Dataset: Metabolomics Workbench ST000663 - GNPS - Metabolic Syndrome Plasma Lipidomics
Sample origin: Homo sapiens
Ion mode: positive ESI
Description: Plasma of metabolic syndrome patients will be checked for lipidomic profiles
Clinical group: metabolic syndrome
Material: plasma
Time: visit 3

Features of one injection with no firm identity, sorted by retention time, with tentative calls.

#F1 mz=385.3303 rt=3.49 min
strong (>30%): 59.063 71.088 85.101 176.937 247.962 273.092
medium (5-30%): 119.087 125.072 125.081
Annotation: Small ions: 125.081 C5H9N4+, 125.072 C6H9N2O+, 85.101 C6H13+. No formula scored well. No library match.

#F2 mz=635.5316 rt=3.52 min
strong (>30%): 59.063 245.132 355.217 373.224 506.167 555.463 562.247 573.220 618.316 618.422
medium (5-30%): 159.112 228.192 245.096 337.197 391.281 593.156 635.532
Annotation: Tentative composition C38H71N2O5+. This ion alone may not settle the call.

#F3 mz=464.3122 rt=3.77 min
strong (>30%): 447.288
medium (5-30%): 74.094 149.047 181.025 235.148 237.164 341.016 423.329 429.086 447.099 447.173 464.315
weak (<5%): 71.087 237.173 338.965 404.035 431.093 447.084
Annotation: Precursor loses NH3 to 447.288. Formula candidates: C23H47NO6P+ 0.49. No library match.

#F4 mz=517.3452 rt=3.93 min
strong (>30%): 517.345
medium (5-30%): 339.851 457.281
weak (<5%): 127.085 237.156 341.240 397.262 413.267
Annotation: Tentative composition C29H50NaO6+. This ion alone may not settle the call.

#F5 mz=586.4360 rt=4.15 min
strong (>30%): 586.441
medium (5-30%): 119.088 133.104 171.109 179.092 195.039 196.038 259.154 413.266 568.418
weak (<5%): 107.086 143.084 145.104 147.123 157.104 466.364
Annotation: Small ions: 147.123 C5H15N4O+, 107.086 C8H11+. No formula scored well. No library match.

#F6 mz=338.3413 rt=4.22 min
strong (>30%): 256.263 [C16H34NO+ (C6H10 lost)] 338.340 [C22H44NO+ precursor]
weak (<5%): 59.066 88.076 [C4H10NO+] 134.097 149.024 195.033 237.082 260.958 267.189 275.226 280.094 282.281 302.239 303.235 303.307 321.263 321.313 [C22H41O+ (NH3 lost)]
Annotation: Tentative composition C22H44NO+. (p = 0.87)

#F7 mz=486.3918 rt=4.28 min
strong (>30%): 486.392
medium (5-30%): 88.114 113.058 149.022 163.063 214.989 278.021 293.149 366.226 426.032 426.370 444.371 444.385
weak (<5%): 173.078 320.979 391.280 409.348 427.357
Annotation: Tentative composition C31H52NO3+. A better scan would help confirm this.

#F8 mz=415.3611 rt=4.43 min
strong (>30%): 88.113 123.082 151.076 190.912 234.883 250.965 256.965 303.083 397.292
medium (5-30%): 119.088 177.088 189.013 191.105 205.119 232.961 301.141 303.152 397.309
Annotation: Small ions: 88.113 C5H14N+. No formula scored well. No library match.

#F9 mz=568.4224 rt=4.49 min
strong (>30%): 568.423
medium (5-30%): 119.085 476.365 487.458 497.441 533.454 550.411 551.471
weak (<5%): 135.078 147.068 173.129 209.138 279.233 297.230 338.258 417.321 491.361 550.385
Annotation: Precursor loses H2O to 550.411. Small ions: 119.085 C9H11+. No formula scored well. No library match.

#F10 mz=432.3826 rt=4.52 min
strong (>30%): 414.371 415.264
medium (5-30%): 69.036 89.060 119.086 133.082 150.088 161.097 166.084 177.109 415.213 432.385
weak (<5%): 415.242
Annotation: Tentative composition C28H50NO2+.

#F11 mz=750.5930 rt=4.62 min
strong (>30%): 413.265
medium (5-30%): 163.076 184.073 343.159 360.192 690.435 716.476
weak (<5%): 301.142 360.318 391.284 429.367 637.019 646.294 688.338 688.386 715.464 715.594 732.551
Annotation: Formula candidates: C41H85NO8P+ 0.15. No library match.

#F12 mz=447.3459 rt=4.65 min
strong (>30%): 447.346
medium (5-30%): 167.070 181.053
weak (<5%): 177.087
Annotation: Tentative composition C28H47O4+. A better scan would help confirm this.

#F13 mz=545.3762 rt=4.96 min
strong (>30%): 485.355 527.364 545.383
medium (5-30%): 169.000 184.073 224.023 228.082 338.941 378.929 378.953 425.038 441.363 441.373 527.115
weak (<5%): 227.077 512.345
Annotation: Precursor loses C2H4O2 to 485.355. Formula candidates: C32H53N2O3S+ 0.16. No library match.

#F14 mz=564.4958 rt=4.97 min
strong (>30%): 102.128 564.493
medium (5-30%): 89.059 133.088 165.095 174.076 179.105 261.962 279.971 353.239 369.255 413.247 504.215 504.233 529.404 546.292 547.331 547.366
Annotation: Small ions: 102.128 C6H16N+, 89.059 C4H9O2+. Commonly read as 89.059 (polyethylene glycol unit), though other structures fit. No formula scored well. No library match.

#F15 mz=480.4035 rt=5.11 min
strong (>30%): 445.367 [C29H49O3+ (H2O + NH3 lost)]
medium (5-30%): 139.074 [C8H11O2+] 193.086 [C11H13O3+] 289.289 [C21H37+ (C8H17NO4 lost)] 307.298 [C21H39O+ (C8H15NO3 lost)] 417.365 427.359 463.383
weak (<5%): 81.072 111.119 137.131 149.129 163.151 165.056 165.089 177.090 223.065 231.136
Annotation: Ion C29H54NO4+, likely [M+NH4]+ of C29H50O4; structure open. (p = 0.80).
Candidates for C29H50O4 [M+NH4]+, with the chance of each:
Alpha-Tocospiro A, CC(=O)C1(O)C(C)=C(C)C(=O)C12CCC(C)(CCCC(C)CCCC(C)CCCC(C)C)O2 0.19
CC1=C(C)C(=O)C2(CCC(C)(O)CCCC(C)CCCC(C)CCCC(C)C)OC2(C)C1=O 0.12
CC(=O)C12OC(C)(CCCC(C)CCCC(C)CCCC(C)C)CCC1(O)C(=O)C(C)=C2C 0.07
not listed 0.62

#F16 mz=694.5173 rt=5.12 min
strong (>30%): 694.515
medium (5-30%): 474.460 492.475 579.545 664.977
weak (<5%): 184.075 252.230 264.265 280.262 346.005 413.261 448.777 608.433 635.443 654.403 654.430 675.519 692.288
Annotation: Precursor loses C3H9N to 635.443. No formula scored well. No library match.

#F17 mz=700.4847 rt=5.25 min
strong (>30%): 700.490 [C36H72NNaO8P+ precursor]
medium (5-30%): 184.071 495.444 [C34H57NO+•] 517.414 641.415 [C33H63NaO8P+ (C3H9N lost)] 641.430 697.524 698.533
weak (<5%): 86.097 [C5H12N+] 124.997 146.981 [C2H5NaO4P+] 493.473 641.391 683.519 697.510
Annotation: Tentative composition C36H72NNaO8P+. Likely class: Glycerophospholipids. (p = 0.76)

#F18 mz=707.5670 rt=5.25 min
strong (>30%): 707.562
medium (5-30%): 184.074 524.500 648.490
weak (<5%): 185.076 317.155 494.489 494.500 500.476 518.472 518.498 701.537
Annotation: Formula candidates: C38H80N2O7P+ 0.22. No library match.

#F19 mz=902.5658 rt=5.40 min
strong (>30%): 625.518
medium (5-30%): 885.547 [C47H82O13P+ (NH3 lost)] 902.563 [C47H85NO13P+ precursor]
weak (<5%): 339.291
Annotation: Ion C47H85NO13P+, likely [M+NH4]+ of C47H81O13P; structure open. (p = 0.82)

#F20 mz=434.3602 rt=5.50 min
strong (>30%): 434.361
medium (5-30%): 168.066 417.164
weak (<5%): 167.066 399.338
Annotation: Tentative composition C27H48NO3+.

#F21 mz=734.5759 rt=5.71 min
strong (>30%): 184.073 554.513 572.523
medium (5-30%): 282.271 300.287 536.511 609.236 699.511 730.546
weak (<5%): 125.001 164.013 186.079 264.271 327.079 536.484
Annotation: Precursor loses C6H10O5 to 572.523, C6H12O6 to 554.513. No formula scored well. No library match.

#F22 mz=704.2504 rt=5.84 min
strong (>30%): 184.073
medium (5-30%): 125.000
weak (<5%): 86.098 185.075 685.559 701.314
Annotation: Formula candidates: C38H39N3NaO9+ 0.22. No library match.

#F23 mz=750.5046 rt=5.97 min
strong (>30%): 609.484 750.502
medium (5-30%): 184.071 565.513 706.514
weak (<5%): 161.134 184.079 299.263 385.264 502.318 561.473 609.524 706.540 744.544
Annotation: Tentative composition C42H73NO8P+.

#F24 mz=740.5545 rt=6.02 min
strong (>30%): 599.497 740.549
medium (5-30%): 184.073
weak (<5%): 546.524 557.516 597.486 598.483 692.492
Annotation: Formula candidates: C42H79NO7P+ 0.66. The first would be C42H78NO7P as [M+H]+. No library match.

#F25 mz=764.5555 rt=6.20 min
strong (>30%): 623.499
medium (5-30%): 184.073 [C5H15NO4P+] 758.564
weak (<5%): 185.076 186.073 313.266 575.506 579.534 762.110
Annotation: Tentative composition C44H79NO7P+. The call may need more than this one scan. (p = 0.61)
